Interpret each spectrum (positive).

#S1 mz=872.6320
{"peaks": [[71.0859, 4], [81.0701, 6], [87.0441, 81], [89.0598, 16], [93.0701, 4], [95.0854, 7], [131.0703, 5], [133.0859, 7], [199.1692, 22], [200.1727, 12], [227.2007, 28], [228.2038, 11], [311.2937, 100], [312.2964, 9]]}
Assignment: Ion formula probably C44H90NO15+. (p = 0.56). Elutes at 528 s.
Structure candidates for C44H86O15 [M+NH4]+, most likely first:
- CCCCCCCCCCCCCCCCCC(=O)OCCOCCOCCOCCOCCOCCOCCOCCOCCOCCOCCOCCOC(C)=O: 43%
- other: 57%
Peaks:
- 311.2937 C20H39O2+
- 227.2007 C14H27O2+
- 199.1692 C12H23O2+
- 131.0703 C6H11O3+
- 95.0854 C7H11+
- 93.0701 C7H9+
- 89.0598 C4H9O2+
- 87.0441 C4H7O2+
- 81.0701 C6H9+

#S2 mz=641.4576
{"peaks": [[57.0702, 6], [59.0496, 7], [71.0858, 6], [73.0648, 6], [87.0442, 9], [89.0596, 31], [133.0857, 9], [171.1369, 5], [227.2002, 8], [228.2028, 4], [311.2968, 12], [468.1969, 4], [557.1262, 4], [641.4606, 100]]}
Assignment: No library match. No confident formula. Low-mass fragments fit 89.0596 C4H9O2+, 87.0442 C4H7O2+, 73.0648 C4H9O+, 71.0858 C5H11+, 59.0496 C3H7O+, 57.0702 C4H9+. Elutes at 521 s.

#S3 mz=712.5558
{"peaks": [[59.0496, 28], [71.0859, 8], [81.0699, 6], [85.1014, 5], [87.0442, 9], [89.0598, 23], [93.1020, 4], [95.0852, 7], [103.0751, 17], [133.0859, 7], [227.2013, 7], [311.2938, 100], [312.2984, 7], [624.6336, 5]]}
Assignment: Tentatively CCCCCCCCCCCCCCCCCC(=O)OCCOCCOCCOCCOCCOCCOCCOCCOCCOC or a related isomer (C37H74O11, [M+NH4]+). (p = 0.62). Elutes at 535 s.
Structure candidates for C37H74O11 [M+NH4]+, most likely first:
- CCCCCCCCCCCCCCCCCC(=O)OCCOCCOCCOCCOCCOCCOCCOCCOCCOC: 62%
- other: 38%
Peaks:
- 311.2938 C20H39O2+
- 227.2013 C14H27O2+
- 103.0751 C5H11O2+
- 95.0852 C7H11+
- 87.0442 C4H7O2+
- 85.1014 C6H13+
- 81.0699 C6H9+
- 71.0859 C5H11+
- 59.0496 C3H7O+

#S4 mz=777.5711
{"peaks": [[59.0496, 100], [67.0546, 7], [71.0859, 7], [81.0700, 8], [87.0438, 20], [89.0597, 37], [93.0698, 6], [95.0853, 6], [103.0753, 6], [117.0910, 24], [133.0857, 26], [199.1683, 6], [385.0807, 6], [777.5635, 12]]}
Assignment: Ion C40H82NaO12+, likely [M+Na]+ of C40H82O12; structure open. This ion alone may not settle the call. (p = 0.72). Elutes at 533 s.
Peaks:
- 777.5635 C40H82NaO12+ precursor
- 199.1683 C12H23O2+
- 117.0910 C6H13O2+
- 103.0753 C5H11O2+
- 95.0853 C7H11+
- 93.0698 C7H9+
- 89.0597 C4H9O2+
- 87.0438 C4H7O2+
- 81.0700 C6H9+
- 71.0859 C5H11+
- 67.0546 C5H7+
- 59.0496 C3H7O+

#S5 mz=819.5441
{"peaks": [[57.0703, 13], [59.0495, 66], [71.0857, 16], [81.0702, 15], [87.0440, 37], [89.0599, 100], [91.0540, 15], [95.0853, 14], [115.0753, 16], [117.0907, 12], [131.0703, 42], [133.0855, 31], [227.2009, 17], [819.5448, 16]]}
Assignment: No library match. No confident formula. Low-mass fragments fit 131.0703 C6H11O3+, 115.0753 C6H11O2+, 95.0853 C7H11+, 91.0540 C7H7+, 89.0599 C4H9O2+, 87.0440 C4H7O2+, 81.0702 C6H9+, 71.0857 C5H11+, 59.0495 C3H7O+, 57.0703 C4H9+. Elutes at 527 s.

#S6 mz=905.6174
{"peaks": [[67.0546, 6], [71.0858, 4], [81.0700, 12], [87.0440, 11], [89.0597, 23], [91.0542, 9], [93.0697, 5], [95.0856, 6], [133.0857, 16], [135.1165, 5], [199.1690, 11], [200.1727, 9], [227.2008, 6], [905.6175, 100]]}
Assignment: Ion C46H90NaO15+, likely [M+Na]+ of C46H90O15; structure open. This ion alone may not settle the call. (p = 0.90). Elutes at 531 s.
Peaks:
- 905.6175 C46H90NaO15+ precursor
- 227.2008 C14H27O2+
- 199.1690 C12H23O2+
- 135.1165 C10H15+
- 95.0856 C7H11+
- 93.0697 C7H9+
- 91.0542 C7H7+
- 89.0597 C4H9O2+
- 87.0440 C4H7O2+
- 81.0700 C6H9+
- 71.0858 C5H11+
- 67.0546 C5H7+

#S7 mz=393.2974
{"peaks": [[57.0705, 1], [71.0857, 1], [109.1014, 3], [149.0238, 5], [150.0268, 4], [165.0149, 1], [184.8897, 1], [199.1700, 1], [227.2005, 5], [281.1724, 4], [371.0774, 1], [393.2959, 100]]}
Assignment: Tentatively Di(2-ethylhexyl) adipate, CCCCC(CC)COC(=O)CCCCC(=O)OCC(CC)CCCC (C22H42O4, [M+Na]+). Likely class: Fatty Acyls. (p = 0.51). Elutes at 530 s.
Structure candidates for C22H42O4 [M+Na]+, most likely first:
- Di(2-ethylhexyl) adipate, CCCCC(CC)COC(=O)CCCCC(=O)OCC(CC)CCCC: 51%
- Dioctyl adipate, CCCCCCCCOC(=O)CCCCC(=O)OCCCCCCCC: 13%
- bis(6-methylheptyl) hexanedioate, CC(C)CCCCCOC(=O)CCCCC(=O)OCCCCCC(C)C: 4%
- other: 32%
Peaks:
- 393.2959 C22H42NaO4+ precursor
- 281.1724 C14H26NaO4+
- 227.2005 C14H27O2+
- 199.1700 C12H23O2+
- 109.1014 C8H13+
- 71.0857 C5H11+
- 57.0705 C4H9+

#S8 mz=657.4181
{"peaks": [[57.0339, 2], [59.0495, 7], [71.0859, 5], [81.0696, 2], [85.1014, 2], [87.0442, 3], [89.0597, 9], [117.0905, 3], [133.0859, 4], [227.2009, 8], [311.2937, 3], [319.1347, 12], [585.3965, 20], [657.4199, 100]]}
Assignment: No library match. No confident formula. Low-mass fragments fit 89.0597 C4H9O2+, 87.0442 C4H7O2+, 85.1014 C6H13+, 81.0696 C6H9+, 71.0859 C5H11+, 59.0495 C3H7O+, 57.0339 C3H5O+. Elutes at 528 s.

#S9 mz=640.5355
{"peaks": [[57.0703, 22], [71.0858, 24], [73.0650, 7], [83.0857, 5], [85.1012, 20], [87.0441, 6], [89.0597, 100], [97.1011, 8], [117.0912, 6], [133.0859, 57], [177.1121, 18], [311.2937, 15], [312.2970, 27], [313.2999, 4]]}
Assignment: Tentatively CCCCCCCCCCCCCCCCCCOCCOCCOCCOCCOCCOCCOCCOCCO or a related isomer (C34H70O9, [M+NH4]+). (p = 0.53). Elutes at 536 s.
Structure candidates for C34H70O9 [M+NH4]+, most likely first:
- CCCCCCCCCCCCCCCCCCOCCOCCOCCOCCOCCOCCOCCOCCO: 53%
- other: 47%
Peaks:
- 311.2937 C20H39O2+
- 117.0912 C6H13O2+
- 97.1011 C7H13+
- 87.0441 C4H7O2+
- 85.1012 C6H13+
- 83.0857 C6H11+
- 73.0650 C4H9O+
- 71.0858 C5H11+
- 57.0703 C4H9+

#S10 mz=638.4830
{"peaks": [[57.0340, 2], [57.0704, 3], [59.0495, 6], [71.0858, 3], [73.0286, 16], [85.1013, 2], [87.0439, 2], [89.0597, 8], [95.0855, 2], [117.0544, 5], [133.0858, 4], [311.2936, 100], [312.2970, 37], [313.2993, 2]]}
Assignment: Tentatively CCCCCCCCCCCCCCCCCC(=O)OCCOCCOCCOCCOCCOCCOCCC(=O)O or a related isomer (C33H64O10, [M+NH4]+). (p = 0.67). Elutes at 533 s.
Structure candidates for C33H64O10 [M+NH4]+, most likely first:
- CCCCCCCCCCCCCCCCCC(=O)OCCOCCOCCOCCOCCOCCOCCC(=O)O: 67%
- CCCCCCCCCCCCCCCCCC(=O)OCCOCCOCCOCCOCCOCCOCC(=O)OC: 7%
- CCCCCCCCCCCCCCCCCC(=O)OCCOCC(OCCO)C1OCC(OCCO)C1OCCCO: 3%
- other: 23%
Peaks:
- 311.2936 C20H39O2+
- 117.0544 C5H9O3+
- 89.0597 C4H9O2+
- 73.0286 C3H5O2+
- 59.0495 C3H7O+

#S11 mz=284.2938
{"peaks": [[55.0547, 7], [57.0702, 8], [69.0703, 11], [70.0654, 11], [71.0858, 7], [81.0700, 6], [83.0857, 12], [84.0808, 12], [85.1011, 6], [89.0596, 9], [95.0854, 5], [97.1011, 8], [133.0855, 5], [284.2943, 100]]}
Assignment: Ion C18H38NO+, likely [M+H]+ of C18H37NO; structure open. (p = 0.88). Elutes at 534 s.
Structure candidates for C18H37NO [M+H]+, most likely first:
- N-octadecylidenehydroxylamine, CCCCCCCCCCCCCCCCCC=NO: 18%
- other: 82%
Peaks:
- 284.2943 C18H38NO+ precursor
- 97.1011 C7H13+
- 95.0854 C7H11+
- 85.1011 C6H13+
- 84.0808 C5H10N+
- 83.0857 C6H11+
- 81.0700 C6H9+
- 71.0858 C5H11+
- 70.0654 C4H8N+
- 69.0703 C5H9+
- 57.0702 C4H9+
- 55.0547 C4H7+

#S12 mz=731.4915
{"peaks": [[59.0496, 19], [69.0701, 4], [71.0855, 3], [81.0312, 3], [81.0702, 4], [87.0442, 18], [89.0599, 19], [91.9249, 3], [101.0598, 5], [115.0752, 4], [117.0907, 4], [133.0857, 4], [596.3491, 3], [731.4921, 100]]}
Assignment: Tentatively CCCCCCCCCCCCCCCCCC(=O)OCCOCCOCCOCCOCCOCCOCCOCCOCCC(=O)O or a related isomer (C37H72O12, [M+Na]+). This ion alone may not settle the call. (p = 0.51). Elutes at 530 s.
Peaks:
- 731.4921 C37H72NaO12+ precursor
- 117.0907 C6H13O2+
- 115.0752 C6H11O2+
- 101.0598 C5H9O2+
- 89.0599 C4H9O2+
- 87.0442 C4H7O2+
- 81.0702 C6H9+
- 81.0312 C3H6NaO+
- 71.0855 C5H11+
- 69.0701 C5H9+
- 59.0496 C3H7O+

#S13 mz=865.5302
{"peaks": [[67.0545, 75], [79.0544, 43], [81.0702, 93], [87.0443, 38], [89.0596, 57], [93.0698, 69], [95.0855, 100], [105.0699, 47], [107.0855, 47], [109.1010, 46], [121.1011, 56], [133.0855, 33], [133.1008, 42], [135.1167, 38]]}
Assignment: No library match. No confident formula. Low-mass fragments fit 135.1167 C10H15+, 121.1011 C9H13+, 109.1010 C8H13+, 107.0855 C8H11+, 105.0699 C8H9+, 95.0855 C7H11+, 93.0698 C7H9+, 89.0596 C4H9O2+, 87.0443 C4H7O2+, 81.0702 C6H9+, 79.0544 C6H7+, 67.0545 C5H7+. Elutes at 520 s.

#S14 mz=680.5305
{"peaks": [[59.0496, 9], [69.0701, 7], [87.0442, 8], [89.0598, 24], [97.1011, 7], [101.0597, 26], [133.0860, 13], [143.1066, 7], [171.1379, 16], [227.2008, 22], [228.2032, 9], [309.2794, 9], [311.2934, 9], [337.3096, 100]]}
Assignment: Ion C36H74NO10+, likely [M+NH4]+ of C36H70O10; structure open. A better scan would help confirm this. (p = 0.77). Elutes at 519 s.
Structure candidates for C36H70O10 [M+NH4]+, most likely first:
- CCCCCCCCC=CCCCCCCCCCC(=O)OCCOCCOCCOCCOCCOCCOCCOCCO (in silico): 12%
- CC(=CC(=O)OCCOCCOCCOCCOCCOCCOCCOCCO)CCCC(C)CCCC(C)CCCC(C)C (in silico): 3%
- other: 85%
Peaks:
- 337.3096 C22H41O2+
- 311.2934 C20H39O2+
- 309.2794 C20H37O2+
- 227.2008 C14H27O2+
- 171.1379 C10H19O2+
- 143.1066 C8H15O2+
- 101.0597 C5H9O2+
- 97.1011 C7H13+
- 87.0442 C4H7O2+
- 69.0701 C5H9+
- 59.0496 C3H7O+

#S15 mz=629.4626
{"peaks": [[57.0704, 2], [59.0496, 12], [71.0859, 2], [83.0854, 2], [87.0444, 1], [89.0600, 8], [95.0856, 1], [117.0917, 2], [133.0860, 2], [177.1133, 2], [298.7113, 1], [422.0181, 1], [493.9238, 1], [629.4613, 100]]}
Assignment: Ion formula probably C33H66NaO9+. This ion alone may not settle the call. (p = 0.69). Elutes at 533 s.
Peaks:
- 629.4613 C33H66NaO9+ precursor
- 117.0917 C6H13O2+
- 95.0856 C7H11+
- 87.0444 C4H7O2+
- 83.0854 C6H11+
- 71.0859 C5H11+
- 59.0496 C3H7O+
- 57.0704 C4H9+

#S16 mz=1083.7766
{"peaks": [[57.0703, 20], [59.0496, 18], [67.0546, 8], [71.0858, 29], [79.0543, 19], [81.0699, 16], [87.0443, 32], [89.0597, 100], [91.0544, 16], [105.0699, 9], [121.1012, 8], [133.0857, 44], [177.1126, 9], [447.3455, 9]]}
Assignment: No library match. No confident formula. Low-mass fragments fit 121.1012 C9H13+, 105.0699 C8H9+, 91.0544 C7H7+, 89.0597 C4H9O2+, 87.0443 C4H7O2+, 81.0699 C6H9+, 79.0543 C6H7+, 71.0858 C5H11+, 67.0546 C5H7+, 59.0496 C3H7O+, 57.0703 C4H9+. Elutes at 521 s.

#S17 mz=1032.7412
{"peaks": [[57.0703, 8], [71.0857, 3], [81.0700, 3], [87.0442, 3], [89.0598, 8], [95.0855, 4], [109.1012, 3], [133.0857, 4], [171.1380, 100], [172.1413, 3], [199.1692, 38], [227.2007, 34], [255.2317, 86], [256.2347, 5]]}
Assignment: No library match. No confident formula. Low-mass fragments fit 171.1380 C10H19O2+, 89.0598 C4H9O2+, 57.0703 C4H9+. Elutes at 525 s.

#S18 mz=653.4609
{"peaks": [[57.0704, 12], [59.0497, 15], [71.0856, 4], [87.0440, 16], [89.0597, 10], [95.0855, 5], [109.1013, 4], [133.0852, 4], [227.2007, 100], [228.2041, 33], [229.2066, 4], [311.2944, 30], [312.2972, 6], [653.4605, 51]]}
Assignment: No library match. No confident formula. Low-mass fragments fit 89.0597 C4H9O2+, 87.0440 C4H7O2+, 59.0497 C3H7O+, 57.0704 C4H9+. Elutes at 537 s.

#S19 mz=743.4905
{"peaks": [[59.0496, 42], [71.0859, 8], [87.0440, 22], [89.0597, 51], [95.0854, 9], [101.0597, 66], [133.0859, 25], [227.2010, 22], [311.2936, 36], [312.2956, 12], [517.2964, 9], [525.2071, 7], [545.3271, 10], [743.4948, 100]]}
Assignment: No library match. No confident formula. Low-mass fragments fit 101.0597 C5H9O2+, 95.0854 C7H11+, 89.0597 C4H9O2+, 87.0440 C4H7O2+, 71.0859 C5H11+, 59.0496 C3H7O+. Elutes at 536 s.

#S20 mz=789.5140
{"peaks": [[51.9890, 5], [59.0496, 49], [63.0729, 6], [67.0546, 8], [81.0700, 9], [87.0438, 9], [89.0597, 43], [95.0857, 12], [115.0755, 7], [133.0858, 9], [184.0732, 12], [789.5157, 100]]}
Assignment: Ion formula probably C40H78KO12+. This ion alone may not settle the call. (p = 0.71). Elutes at 538 s.
Peaks:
- 789.5157 C40H78KO12+ precursor
- 184.0732 C9H12O4+•
- 115.0755 C6H11O2+
- 95.0857 C7H11+
- 89.0597 C4H9O2+
- 87.0438 C4H7O2+
- 81.0700 C6H9+
- 67.0546 C5H7+
- 59.0496 C3H7O+

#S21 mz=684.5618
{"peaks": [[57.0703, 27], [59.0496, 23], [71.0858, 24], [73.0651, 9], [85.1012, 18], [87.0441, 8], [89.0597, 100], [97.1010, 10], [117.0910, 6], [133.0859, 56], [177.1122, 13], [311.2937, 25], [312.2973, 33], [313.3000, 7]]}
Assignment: Tentatively CCCCCCCCCCCCCCCCCCOCCOCCOCCOCCOCCOCCOCCOCCOCCO or a related isomer (C36H74O10, [M+NH4]+). (p = 0.53). Elutes at 535 s.
Structure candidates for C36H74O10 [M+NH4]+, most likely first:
- CCCCCCCCCCCCCCCCCCOCCOCCOCCOCCOCCOCCOCCOCCOCCO: 53%
- other: 47%
Peaks:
- 311.2937 C20H39O2+
- 117.0910 C6H13O2+
- 97.1010 C7H13+
- 87.0441 C4H7O2+
- 85.1012 C6H13+
- 73.0651 C4H9O+
- 71.0858 C5H11+
- 59.0496 C3H7O+
- 57.0703 C4H9+

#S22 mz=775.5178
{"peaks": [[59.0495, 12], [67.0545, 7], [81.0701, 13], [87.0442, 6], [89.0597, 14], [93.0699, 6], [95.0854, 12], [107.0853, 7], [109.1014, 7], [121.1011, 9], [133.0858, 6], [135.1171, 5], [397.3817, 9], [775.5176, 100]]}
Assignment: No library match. No confident formula. Low-mass fragments fit 135.1171 C10H15+, 121.1011 C9H13+, 109.1014 C8H13+, 107.0853 C8H11+, 95.0854 C7H11+, 93.0699 C7H9+, 89.0597 C4H9O2+, 87.0442 C4H7O2+, 81.0701 C6H9+, 67.0545 C5H7+, 59.0495 C3H7O+. Elutes at 527 s.

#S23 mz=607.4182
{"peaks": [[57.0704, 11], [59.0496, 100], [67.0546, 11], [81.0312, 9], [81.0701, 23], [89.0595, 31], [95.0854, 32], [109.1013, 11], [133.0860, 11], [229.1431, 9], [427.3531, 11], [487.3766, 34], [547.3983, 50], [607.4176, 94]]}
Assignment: Ion C33H60NaO8+, likely [M+Na]+ of C33H60O8; structure open. (p = 0.84). Elutes at 535 s.
Peaks:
- 607.4176 C33H60NaO8+ precursor
- 427.3531 C27H48NaO2+
- 229.1431 C12H21O4+
- 109.1013 C8H13+
- 95.0854 C7H11+
- 81.0701 C6H9+
- 81.0312 C3H6NaO+
- 67.0546 C5H7+
- 59.0496 C3H7O+
- 57.0704 C4H9+

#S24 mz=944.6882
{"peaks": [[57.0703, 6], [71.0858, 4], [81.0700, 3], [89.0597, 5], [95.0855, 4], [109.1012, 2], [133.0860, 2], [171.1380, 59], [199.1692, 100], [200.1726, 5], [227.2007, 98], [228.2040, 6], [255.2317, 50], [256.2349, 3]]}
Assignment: Ion C48H98NO16+, likely [M+NH4]+ of C48H94O16; structure open. Likely class: Glycerolipids. (p = 0.88). Elutes at 529 s.
Structure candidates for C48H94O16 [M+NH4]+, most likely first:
- CCCCCCCCCCCCCC(=O)OCCOCCOCCOCCOCCOCCOCCOCCOCCOCCOCCOCCOCCOC(=O)CCCCCCC (in silico): 11%
- CCCCCCCCCCCC(=O)OCCOCCOCCOCCOCCOCCOCCOCCOCCOCCOCCOCCOCCOC(=O)CCCCCCCCC (in silico): 10%
- other: 79%
Peaks:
- 255.2317 C16H31O2+
- 227.2007 C14H27O2+
- 199.1692 C12H23O2+
- 171.1380 C10H19O2+
- 89.0597 C4H9O2+
- 57.0703 C4H9+

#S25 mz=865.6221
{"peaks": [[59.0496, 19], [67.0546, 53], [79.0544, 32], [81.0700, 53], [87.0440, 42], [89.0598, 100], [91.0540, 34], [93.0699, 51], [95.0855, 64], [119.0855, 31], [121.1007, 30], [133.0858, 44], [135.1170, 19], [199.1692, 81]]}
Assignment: Ion C44H90NaO14+, likely [M+Na]+ of C44H90O14; structure open. This ion alone may not settle the call. (p = 0.76). Elutes at 530 s.
Peaks:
- 199.1692 C12H23O2+
- 135.1170 C10H15+
- 121.1007 C9H13+
- 119.0855 C9H11+
- 95.0855 C7H11+
- 93.0699 C7H9+
- 91.0540 C7H7+
- 89.0598 C4H9O2+
- 87.0440 C4H7O2+
- 81.0700 C6H9+
- 79.0544 C6H7+
- 67.0546 C5H7+
- 59.0496 C3H7O+

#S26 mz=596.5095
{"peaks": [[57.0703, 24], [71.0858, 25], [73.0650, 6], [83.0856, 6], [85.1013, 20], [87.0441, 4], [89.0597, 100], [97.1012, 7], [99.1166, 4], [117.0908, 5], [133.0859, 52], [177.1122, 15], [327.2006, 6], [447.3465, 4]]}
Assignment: Tentatively CCCCCCCCCCCCCCCCCCOCCOCCOCCOCCOCCOCCOCCO or a related isomer (C32H66O8, [M+NH4]+). Likely class: Organooxygen compounds. (p = 0.51). Elutes at 537 s.
Structure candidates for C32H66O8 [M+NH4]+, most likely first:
- CCCCCCCCCCCCCCCCCCOCCOCCOCCOCCOCCOCCOCCO: 51%
- other: 49%
Peaks:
- 327.2006 C14H31O8+
- 117.0908 C6H13O2+
- 97.1012 C7H13+
- 85.1013 C6H13+
- 83.0856 C6H11+
- 73.0650 C4H9O+
- 71.0858 C5H11+
- 57.0703 C4H9+

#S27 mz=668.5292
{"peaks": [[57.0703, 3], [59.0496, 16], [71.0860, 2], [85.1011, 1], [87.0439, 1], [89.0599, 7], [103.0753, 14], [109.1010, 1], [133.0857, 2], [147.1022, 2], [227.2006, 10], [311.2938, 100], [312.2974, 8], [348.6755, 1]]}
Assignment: Likely CCCCCCCCCCCCCCCCCC(=O)OCCOCCOCCOCCOCCOCCOCCOCCOC or a close isomer (C35H70O10, [M+NH4]+). (p = 0.70). Elutes at 537 s.
Structure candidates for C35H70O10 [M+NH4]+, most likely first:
- CCCCCCCCCCCCCCCCCC(=O)OCCOCCOCCOCCOCCOCCOCCOCCOC: 70%
- other: 30%
Peaks:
- 311.2938 C20H39O2+
- 227.2006 C14H27O2+
- 103.0753 C5H11O2+
- 59.0496 C3H7O+

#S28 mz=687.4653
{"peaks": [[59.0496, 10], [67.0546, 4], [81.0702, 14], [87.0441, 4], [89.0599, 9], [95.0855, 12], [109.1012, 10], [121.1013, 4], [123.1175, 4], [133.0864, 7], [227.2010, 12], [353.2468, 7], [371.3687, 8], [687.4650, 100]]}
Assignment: Ion C35H68NaO11+, likely [M+Na]+ of C35H68O11; structure open. This ion alone may not settle the call. (p = 0.80). Elutes at 531 s.
Peaks:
- 687.4650 C35H68NaO11+ precursor
- 371.3687 C27H47+
- 353.2468 C24H33O2+
- 227.2010 C14H27O2+
- 123.1175 C9H15+
- 121.1013 C9H13+
- 109.1012 C8H13+
- 95.0855 C7H11+
- 89.0599 C4H9O2+
- 87.0441 C4H7O2+
- 81.0702 C6H9+
- 67.0546 C5H7+
- 59.0496 C3H7O+

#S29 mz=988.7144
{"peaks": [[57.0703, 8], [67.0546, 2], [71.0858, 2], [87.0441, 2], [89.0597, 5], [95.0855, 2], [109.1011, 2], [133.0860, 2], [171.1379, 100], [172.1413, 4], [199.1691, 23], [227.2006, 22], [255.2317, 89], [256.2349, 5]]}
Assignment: Ion formula probably C50H102NO17+. (p = 0.68). Elutes at 527 s.
Structure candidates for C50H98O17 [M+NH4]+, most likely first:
- CCCCCCCCCCCCCC(=O)OCCOCCOCCOCCOCCOCCOCCOCCOCCOCCOCCOCCOCCOCCOC(=O)CCCCCCC (in silico): 17%
- other: 83%
Peaks:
- 255.2317 C16H31O2+
- 227.2006 C14H27O2+
- 199.1691 C12H23O2+
- 171.1379 C10H19O2+
- 89.0597 C4H9O2+
- 57.0703 C4H9+

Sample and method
Species: Homo sapiens
MS platform: Q Exactive
Study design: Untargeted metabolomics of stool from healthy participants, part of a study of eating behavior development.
Run details: material: stool; extract: ethanol-water (9:1); method: C18 RP-UHPLC, Q Exactive, positive mode; clinical group: healthy
Data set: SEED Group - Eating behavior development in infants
Tags: Metabolomics
